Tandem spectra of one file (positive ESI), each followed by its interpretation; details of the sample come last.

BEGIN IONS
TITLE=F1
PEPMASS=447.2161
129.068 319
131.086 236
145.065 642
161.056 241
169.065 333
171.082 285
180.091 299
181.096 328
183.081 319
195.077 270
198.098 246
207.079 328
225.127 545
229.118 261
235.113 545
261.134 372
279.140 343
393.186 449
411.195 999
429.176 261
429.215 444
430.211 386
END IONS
Tentative composition C28H31O5+. This scan alone may not settle the call. Eluted at 3.1 min.

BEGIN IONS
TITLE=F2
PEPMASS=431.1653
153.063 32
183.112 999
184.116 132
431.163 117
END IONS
Tentative formulas, best first: C22H27N2O5S+ 0.09. Eluted at 3.2 min.

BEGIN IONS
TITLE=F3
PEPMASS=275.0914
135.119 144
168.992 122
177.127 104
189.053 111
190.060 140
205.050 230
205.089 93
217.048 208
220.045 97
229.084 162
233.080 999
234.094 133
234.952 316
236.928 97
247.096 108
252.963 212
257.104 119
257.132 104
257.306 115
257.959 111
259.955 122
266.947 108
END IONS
Composition C15H15O5+; not identified further. Eluted at 3.3 min.

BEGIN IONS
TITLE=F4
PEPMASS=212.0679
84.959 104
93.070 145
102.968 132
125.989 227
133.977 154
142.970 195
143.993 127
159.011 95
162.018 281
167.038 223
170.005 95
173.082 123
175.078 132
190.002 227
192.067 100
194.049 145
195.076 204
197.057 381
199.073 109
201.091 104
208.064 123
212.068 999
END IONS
Tentative composition C11H11NNaO2+. Another ion of the same compound would help confirm this. Much of the strong signal is not assigned to this ion. Eluted at 3.5 min.

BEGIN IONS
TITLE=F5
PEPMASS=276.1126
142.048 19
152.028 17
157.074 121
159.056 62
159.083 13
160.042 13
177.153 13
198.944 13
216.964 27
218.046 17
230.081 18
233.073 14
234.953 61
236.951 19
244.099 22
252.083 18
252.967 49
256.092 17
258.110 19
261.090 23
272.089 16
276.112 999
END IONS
Tentative composition C17H14N3O+. Eluted at 3.7 min.

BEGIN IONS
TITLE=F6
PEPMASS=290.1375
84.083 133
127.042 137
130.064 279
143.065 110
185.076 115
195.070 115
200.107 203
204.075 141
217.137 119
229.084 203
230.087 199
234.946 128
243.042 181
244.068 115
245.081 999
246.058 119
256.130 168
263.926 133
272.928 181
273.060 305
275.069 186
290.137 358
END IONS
Tentative composition C16H20NO4+. This scan alone may not settle the call. Much of the strong signal is not assigned to this ion. Eluted at 3.8 min.

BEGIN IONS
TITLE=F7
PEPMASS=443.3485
87.045 57 C4H7O2+
164.976 54
175.074 71 C11H11O2+
188.051 67
191.070 52 C11H11O3+
206.073 84
210.230 63
213.051 52
217.122 50 C14H17O2+
269.070 57
276.112 54
280.215 77
280.262 999 C18H34NO+ (loss of C6H13NO4)
281.276 195
298.273 494 C18H36NO2+ (loss of C6H11NO3)
307.730 52
314.880 73
333.869 54
335.186 69
336.984 59
368.136 52
443.347 262 precursor
END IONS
Tentative composition C24H47N2O5+. Eluted at 3.9 min.
Ranked candidates for C24H46N2O5 [M+H]+: CCC1CCCC(C)CCC(OC2OC(C)C(O)C(N)C2O)C(CC)CCCNC1=O, p=45% | CCC1CCCC(CC)C(=O)NCCCC(C)C(OC2OC(C)C(O)C(N)C2O)CC1, p=4% | not listed, p=51%

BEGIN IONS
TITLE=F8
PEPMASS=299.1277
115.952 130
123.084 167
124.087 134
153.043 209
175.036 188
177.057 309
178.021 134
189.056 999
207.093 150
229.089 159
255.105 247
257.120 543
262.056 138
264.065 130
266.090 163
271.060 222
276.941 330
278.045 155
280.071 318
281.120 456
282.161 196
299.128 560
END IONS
Tentative composition C18H19O4+. This scan alone may not settle the call. Much of the strong signal is not assigned to this ion. Eluted at 4.1 min.

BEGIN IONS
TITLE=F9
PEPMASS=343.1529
197.096 56 C14H13O+ (loss of C6H10O4)
211.045 56
217.049 98 C12H9O4+ (loss of C8H14O)
225.094 87
227.075 72
239.070 106 C15H11O3+ (loss of C5H12O2)
241.049 56 C14H9O4+ (loss of C6H14O)
270.085 87
271.098 57 C16H15O4+ (loss of C4H8O)
280.067 77
281.113 60
283.093 101
285.112 402 C17H17O4+ (loss of C3H6O)
286.116 110
295.097 195 C18H15O4+ (loss of C2H8O)
299.126 110 C18H19O4+ (loss of C2H4O)
301.018 57
313.069 75
313.143 412 C19H21O4+ (loss of CH2O)
315.921 67
325.142 111 C20H21O4+ (loss of H2O)
343.153 999 precursor
END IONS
C20H23O5+; most likely C20H22O5 as [M+H]+. No structure assigned. Eluted at 4.2 min.
Ranked candidates for C20H22O5 [M+H]+: C=CCc1cc(O)c(-c2cc(OC)c(CC3CO3)cc2O)cc1OC (in silico), p=7% | COc1c2c(c3ccc(=O)oc3c1C=CC(C)(C)O)OC(C)(C)C=C2, p=6% | not listed, p=87%

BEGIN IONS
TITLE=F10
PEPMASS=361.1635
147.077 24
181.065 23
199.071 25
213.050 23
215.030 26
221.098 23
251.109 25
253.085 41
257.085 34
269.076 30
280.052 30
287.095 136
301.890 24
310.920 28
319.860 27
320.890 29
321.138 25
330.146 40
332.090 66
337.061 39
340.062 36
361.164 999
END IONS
Tentative composition C20H25O6+. Another ion of the same compound would help confirm this. Eluted at 4.2 min.

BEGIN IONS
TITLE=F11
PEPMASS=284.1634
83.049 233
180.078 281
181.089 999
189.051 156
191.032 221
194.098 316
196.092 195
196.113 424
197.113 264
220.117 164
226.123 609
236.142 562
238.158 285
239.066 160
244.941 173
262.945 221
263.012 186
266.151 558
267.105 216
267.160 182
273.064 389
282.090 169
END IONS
C18H22NO2+; most likely C18H21NO2 as [M+H]+. No structure assigned. Eluted at 4.4 min.

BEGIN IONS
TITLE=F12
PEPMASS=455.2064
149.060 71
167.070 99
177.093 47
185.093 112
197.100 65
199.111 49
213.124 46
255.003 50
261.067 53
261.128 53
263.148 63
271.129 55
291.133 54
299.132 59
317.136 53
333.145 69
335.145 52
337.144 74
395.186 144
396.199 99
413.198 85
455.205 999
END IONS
Precursor loses C2H2O to 413.198, C2H4O2 to 395.186. Eluted at 4.5 min.

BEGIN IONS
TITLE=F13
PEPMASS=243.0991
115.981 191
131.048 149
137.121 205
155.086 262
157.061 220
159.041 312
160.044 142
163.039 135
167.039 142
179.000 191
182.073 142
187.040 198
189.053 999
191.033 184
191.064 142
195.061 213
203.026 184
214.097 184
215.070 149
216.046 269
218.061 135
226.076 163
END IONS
Not annotated. Eluted at 4.5 min.

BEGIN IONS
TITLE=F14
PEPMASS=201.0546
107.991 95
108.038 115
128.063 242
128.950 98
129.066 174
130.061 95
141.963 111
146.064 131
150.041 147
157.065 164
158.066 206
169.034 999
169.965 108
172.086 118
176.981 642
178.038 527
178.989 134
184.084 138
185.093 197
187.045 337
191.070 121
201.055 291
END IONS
Precursor loses CO2 to 157.065. Eluted at 4.6 min.

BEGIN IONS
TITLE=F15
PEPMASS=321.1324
115.040 85 C5H7O3+
203.112 101
205.051 159
216.063 90
217.046 167
221.043 302 C11H9O5+ (loss of C6H12O)
233.081 999 C13H13O4+ (loss of C4H8O2)
234.083 111
245.077 111
247.105 90
254.094 85
261.124 154
267.085 103 C13H15O6+ (loss of C4H6)
274.949 87
275.089 191 C15H15O5+ (loss of C2H6O)
278.115 101
281.082 103
285.097 119
291.120 85 C16H19O5+ (loss of CH2O)
295.047 87
319.082 82
321.130 628 precursor
END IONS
Tentative composition C17H21O6+. Eluted at 4.6 min.

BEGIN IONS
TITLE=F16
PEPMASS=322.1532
116.048 151 C8H6N+
134.060 999 C8H8NO+ (loss of C11H12N2O)
135.065 53
161.036 46 C8H5N2O2+ (loss of C11H15N)
171.092 76 C11H11N2+ (loss of C8H9NO2)
172.094 35
177.142 31
189.103 260 C11H13N2O+ (loss of C8H7NO)
198.122 33
214.043 38
227.070 38
240.936 36
243.060 38
246.075 37
270.920 38
275.043 33
281.082 188
281.267 35
298.098 68
303.127 41
305.933 38
322.155 212 precursor
END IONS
C19H20N3O2+; most likely C19H19N3O2 as [M+H]+. No structure assigned. This scan alone may not settle the call. Eluted at 4.7 min.
Ranked candidates for C19H19N3O2 [M+H]+: CNc1ccccc1C(=O)Nc1cccc2c(CO)cc(C)nc12, p=14% | CNc1ccccc1C(=O)N1Cc2[nH]c3ccccc3c2C(O)C1 (in silico), p=4% | not listed, p=82%

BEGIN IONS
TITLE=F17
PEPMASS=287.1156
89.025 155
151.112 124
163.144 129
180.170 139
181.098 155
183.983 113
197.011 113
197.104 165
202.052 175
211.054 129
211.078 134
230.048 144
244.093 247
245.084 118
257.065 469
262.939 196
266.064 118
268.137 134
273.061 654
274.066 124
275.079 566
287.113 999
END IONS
Composition C17H16N2NaO+; not identified further. Another ion of the same compound would help confirm this. Much of the strong signal is not assigned to this ion. Eluted at 4.7 min.

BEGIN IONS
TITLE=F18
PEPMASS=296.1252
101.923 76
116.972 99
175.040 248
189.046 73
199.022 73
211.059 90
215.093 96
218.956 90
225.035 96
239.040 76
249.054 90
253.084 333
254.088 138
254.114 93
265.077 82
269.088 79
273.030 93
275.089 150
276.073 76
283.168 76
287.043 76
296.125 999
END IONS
Tentative composition C16H19NNaO3+. This scan alone may not settle the call. Eluted at 4.8 min.

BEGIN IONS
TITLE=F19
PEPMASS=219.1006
84.961 19
119.085 19 C9H11+ (loss of C4H4O3)
145.107 26
159.114 21
161.057 17
166.024 27
174.944 20
175.075 99 C11H11O2+ (loss of C2H4O)
176.082 168
176.968 18
179.002 16
189.055 17 C11H9O3+ (loss of C2H6)
195.066 26
198.048 23
199.073 27
201.066 24
204.052 19
204.079 171
204.132 18
205.070 20
207.049 16
219.101 999 precursor
END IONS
Tentative composition C13H15O3+. Eluted at 4.9 min.
Ranked candidates for C13H14O3 [M+H]+: 2-ethyl-7-methoxy-5-methylchromen-4-one, CCc1cc(=O)c2c(C)cc(OC)cc2o1, p=9% | 7-methoxy-2,3,6-trimethylchromone, COc1cc2oc(C)c(C)c(=O)c2cc1C, p=6% | 5,8-dimethoxy-2-methyl-4H-naphthalen-1-one, COc1ccc(OC)c2c1CC=C(C)C2=O, p=3% | not listed, p=82%

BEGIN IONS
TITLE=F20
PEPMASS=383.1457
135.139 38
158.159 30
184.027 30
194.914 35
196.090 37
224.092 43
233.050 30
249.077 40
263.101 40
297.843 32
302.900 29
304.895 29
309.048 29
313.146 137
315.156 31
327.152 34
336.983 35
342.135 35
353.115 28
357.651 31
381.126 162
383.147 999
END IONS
Tentative composition C20H24NaO6+. Eluted at 5.0 min.

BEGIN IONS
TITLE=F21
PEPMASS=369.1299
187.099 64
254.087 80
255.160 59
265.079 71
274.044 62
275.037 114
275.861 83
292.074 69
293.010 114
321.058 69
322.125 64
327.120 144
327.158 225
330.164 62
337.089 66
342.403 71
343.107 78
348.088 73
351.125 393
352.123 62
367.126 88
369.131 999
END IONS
Tentative composition C19H22NaO6+. Another ion of the same compound would help confirm this. Eluted at 5.2 min.

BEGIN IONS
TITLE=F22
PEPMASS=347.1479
125.054 90
155.053 108
157.062 93
203.033 203 C11H7O4+ (loss of C8H16O2)
204.024 81
215.075 120
231.064 150 C13H11O4+ (loss of C6H12O2)
243.062 81
273.074 188 C15H13O5+ (loss of C4H10O)
275.090 188 C15H15O5+ (loss of C4H8O)
283.069 81
287.128 999 C17H19O4+ (loss of C2H4O2)
288.138 224
289.130 144
294.877 105
299.100 84
299.131 161
316.094 90
329.143 353
330.141 93
339.093 93
347.150 440 precursor
END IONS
Tentative composition C19H23O6+. This scan alone may not settle the call. Eluted at 5.2 min.
Ranked candidates for C19H22O6 [M+H]+: COc1cc2c(c3oc(=O)c(CCC(=O)O)c(C)c13)CCC(C)(C)O2, p=15% | not listed, p=85%

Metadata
Organism: Citrus sinensis
Instrument: maXis 4G
Preparation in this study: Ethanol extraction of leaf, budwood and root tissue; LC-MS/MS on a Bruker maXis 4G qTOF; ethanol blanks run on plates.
This injection: extract: ethanol; strain: Hamlin scion; material: Roots
Project: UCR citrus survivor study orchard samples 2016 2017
